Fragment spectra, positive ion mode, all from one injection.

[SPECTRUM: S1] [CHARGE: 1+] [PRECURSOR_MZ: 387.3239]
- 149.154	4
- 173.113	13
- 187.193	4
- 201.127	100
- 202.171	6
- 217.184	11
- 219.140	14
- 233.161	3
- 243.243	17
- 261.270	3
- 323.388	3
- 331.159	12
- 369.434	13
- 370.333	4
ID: Tentative composition C26H43O2+. Observed at 2486 s.
Assigned peaks: m/z 201.127 C14H17O+

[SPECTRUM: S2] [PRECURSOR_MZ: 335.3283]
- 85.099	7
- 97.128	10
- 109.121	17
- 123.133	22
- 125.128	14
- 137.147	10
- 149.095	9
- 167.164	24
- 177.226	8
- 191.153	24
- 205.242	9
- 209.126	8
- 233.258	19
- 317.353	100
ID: The ion is C23H43O+. This scan alone may not settle the call. Much of the strong signal is not assigned to this ion. Observed at 2050 s.

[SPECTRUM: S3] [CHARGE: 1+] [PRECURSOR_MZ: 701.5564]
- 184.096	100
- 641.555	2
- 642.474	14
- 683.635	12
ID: Ion C39H78N2O6P+, likely [M+H]+ of C39H77N2O6P; structure open. This scan alone may not settle the call. Observed at 2661 s.
Assigned peaks: m/z 184.096 C9H14NO3+

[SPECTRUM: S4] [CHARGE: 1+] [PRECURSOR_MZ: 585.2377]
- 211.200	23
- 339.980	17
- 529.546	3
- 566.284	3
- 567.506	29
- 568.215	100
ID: Candidate ion formulas, none certain: C34H37N2O5S+ (47% of fragment height); C28H36F3N2O8+ (47% of fragment height); C31H35F2N2O7+ (47% of fragment height). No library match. Observed at 2379 s.

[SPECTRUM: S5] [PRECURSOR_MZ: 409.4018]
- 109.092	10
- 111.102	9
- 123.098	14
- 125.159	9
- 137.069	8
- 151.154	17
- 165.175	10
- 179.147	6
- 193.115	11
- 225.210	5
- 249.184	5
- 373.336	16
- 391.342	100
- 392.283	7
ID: The ion is C27H53O2+. This scan alone may not settle the call. Much of the strong signal is not assigned to this ion. Observed at 2235 s.

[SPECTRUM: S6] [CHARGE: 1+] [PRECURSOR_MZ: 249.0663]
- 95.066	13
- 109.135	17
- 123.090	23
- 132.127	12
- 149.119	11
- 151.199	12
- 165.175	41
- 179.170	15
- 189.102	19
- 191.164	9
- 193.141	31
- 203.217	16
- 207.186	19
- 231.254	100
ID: Low-mass fragments fit 123.090 C7H11N2+. No confident formula. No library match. Observed at 2219 s.

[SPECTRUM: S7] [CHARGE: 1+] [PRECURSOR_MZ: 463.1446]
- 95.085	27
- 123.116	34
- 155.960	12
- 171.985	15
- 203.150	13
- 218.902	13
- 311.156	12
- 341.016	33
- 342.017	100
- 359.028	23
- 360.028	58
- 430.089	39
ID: Low-mass fragments fit 123.116 C9H15+, 95.085 C7H11+. No confident formula. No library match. Observed at 2963 s.

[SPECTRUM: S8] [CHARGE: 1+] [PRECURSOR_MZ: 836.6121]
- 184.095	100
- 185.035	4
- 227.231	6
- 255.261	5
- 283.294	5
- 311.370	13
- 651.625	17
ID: Tentative composition C48H87NO8P+. This scan alone may not settle the call. Observed at 3348 s.

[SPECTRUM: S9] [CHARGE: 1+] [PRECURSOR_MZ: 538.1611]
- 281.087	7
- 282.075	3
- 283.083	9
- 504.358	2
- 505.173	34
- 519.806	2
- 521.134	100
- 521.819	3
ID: Losses from the precursor: NH3 to 521.134. Candidate ion formulas, none certain: C25H30FNO9P+ (85% of fragment height). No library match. Observed at 3336 s.

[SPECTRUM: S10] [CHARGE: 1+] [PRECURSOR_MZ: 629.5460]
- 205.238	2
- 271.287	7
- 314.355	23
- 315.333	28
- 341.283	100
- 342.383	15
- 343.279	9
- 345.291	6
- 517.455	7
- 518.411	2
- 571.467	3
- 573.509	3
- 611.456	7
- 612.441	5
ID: Tentative composition C41H73O4+. Observed at 2615 s.
Assigned peaks: m/z 341.283 C24H37O+

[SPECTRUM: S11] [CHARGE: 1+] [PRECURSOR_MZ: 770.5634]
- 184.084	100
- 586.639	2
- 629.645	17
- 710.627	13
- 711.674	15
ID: Tentative composition C43H81NO8P+. This scan alone may not settle the call. Much of the strong signal is not assigned to this ion. Observed at 3236 s.

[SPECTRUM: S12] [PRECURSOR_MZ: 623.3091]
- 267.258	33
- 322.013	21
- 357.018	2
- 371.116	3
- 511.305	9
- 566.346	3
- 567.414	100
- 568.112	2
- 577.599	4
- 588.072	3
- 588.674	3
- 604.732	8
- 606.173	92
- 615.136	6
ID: Tentative composition C38H43N2O6+. Much of the strong signal is not assigned to this ion. Observed at 2780 s.

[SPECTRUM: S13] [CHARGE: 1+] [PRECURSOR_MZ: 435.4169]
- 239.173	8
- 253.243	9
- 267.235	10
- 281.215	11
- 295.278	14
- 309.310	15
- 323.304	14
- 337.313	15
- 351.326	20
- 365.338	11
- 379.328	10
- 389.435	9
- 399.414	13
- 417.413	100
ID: The ion is C29H55O2+. This scan alone may not settle the call. Observed at 3146 s.

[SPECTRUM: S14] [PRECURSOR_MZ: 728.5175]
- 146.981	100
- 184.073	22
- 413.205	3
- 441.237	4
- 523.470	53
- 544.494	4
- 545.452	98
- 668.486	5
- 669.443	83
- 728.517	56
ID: Ion C38H76NNaO8P+, likely [M+Na]+ of C38H76NO8P; structure open. Likely class: Glycerophospholipids. Observed at 3078 s.
Assigned peaks: m/z 146.981 C2H5NaO4P+; m/z 669.443 C35H67NaO8P+ loss of C3H9N; m/z 728.517 C38H76NNaO8P+ (precursor)

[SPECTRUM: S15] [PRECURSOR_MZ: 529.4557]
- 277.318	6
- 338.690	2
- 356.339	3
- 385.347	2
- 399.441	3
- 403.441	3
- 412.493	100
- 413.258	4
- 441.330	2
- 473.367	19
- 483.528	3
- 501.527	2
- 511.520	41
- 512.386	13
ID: Tentative composition C30H61N2O5+. Another ion of the same compound would help confirm this. Much of the strong signal is not assigned to this ion. Observed at 3207 s.

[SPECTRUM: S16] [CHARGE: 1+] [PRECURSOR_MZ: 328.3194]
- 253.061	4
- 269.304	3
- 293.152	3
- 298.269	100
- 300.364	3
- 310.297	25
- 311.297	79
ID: The ion is C20H42NO2+. Observed at 2011 s.

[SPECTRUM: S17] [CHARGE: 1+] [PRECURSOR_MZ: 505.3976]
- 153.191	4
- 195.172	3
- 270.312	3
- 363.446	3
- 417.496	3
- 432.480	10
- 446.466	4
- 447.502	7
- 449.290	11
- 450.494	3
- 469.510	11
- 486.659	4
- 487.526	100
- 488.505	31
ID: Tentative composition C30H53N2O4+. This scan alone may not settle the call. Observed at 3115 s.

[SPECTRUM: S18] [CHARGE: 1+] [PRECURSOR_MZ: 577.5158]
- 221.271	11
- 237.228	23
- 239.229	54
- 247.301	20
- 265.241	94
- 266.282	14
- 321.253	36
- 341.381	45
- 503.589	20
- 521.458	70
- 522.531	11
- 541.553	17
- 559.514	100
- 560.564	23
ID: The ion is C37H69O4+. This scan alone may not settle the call. Observed at 3082 s.

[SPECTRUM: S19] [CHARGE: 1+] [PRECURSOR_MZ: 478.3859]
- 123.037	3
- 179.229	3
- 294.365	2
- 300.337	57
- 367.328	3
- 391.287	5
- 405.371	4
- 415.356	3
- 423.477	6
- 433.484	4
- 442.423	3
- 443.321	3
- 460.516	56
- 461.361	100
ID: Tentative composition C29H52NO4+. Observed at 2072 s.

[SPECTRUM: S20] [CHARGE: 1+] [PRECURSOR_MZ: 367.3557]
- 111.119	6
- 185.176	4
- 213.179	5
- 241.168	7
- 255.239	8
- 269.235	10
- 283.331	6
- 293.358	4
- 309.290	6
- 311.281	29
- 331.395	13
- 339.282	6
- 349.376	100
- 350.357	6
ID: Tentative composition C24H47O2+. Much of the strong signal is not assigned to this ion. Observed at 2522 s.

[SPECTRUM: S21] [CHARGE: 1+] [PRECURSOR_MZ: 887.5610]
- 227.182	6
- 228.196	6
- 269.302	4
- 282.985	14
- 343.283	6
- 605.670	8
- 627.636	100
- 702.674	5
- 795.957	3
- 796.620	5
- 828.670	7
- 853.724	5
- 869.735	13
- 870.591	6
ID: Tentative composition C47H84O13P+. This scan alone may not settle the call. Much of the strong signal is not assigned to this ion. Observed at 2074 s.

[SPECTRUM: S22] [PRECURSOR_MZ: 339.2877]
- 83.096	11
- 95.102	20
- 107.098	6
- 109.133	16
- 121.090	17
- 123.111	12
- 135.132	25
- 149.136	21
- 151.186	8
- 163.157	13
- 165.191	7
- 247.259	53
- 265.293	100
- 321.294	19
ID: The ion is C21H39O3+. This scan alone may not settle the call. Observed at 2980 s.

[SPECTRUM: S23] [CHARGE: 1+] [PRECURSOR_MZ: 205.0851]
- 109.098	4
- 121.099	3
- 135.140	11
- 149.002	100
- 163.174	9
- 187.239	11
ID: The ion is C12H13O3+. This scan alone may not settle the call. Much of the strong signal is not assigned to this ion. Observed at 2250 s.

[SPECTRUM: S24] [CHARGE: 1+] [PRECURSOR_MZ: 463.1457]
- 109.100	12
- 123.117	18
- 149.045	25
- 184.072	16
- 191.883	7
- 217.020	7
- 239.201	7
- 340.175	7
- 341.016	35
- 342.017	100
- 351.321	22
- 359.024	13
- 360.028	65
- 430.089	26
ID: Low-mass fragments fit 123.117 C9H15+, 109.100 C8H13+. No confident formula. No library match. Observed at 3027 s.

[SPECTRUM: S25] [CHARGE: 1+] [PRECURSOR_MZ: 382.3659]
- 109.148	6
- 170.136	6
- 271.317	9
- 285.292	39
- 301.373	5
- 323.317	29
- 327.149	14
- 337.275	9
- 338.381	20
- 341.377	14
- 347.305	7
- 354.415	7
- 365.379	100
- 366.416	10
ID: Tentative composition C24H48NO2+. Much of the strong signal is not assigned to this ion. Observed at 2343 s.

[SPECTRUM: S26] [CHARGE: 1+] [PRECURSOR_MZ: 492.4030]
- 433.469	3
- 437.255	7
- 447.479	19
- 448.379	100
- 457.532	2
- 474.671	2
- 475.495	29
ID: Candidate ion formulas, none certain: C30H54NO4+ (34% of fragment height). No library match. Observed at 2612 s.

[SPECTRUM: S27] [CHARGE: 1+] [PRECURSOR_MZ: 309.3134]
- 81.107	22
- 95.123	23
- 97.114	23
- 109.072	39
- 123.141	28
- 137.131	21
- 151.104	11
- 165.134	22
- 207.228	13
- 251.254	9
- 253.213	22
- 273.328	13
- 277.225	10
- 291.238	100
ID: Low-mass fragments fit 137.131 C10H17+. No confident formula. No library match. Observed at 2160 s.

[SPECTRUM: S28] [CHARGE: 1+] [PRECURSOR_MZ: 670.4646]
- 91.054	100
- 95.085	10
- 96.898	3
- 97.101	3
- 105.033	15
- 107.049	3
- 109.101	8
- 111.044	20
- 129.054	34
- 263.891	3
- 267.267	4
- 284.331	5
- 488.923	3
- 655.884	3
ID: Candidate ion formulas, none certain: C40H64NO7+ (80% of fragment height). The first would be C40H63NO7 as [M+H]+. If C40H64NO7+: fragment formulas: 284.331 C19H42N+, 129.054 C6H9O3+, 111.044 C6H7O2+, 109.101 C8H13+, 105.033 C7H5O+, 95.085 C7H11+, 91.054 C7H7+. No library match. Observed at 2688 s.

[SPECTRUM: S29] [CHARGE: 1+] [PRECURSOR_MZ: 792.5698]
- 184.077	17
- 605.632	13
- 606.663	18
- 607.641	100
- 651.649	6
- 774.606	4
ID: Tentative composition C42H83NO10P+. This scan alone may not settle the call. Observed at 2965 s.

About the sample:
Organism: Homo sapiens
Mass spectrometer: LTQ Orbitrap Velos
Material: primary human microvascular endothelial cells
Extract: MPLEx chloroform phase (lipids)
Time: 12 h
Method: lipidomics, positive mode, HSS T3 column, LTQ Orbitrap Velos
Treatment: icMERS-CoV infection
Study: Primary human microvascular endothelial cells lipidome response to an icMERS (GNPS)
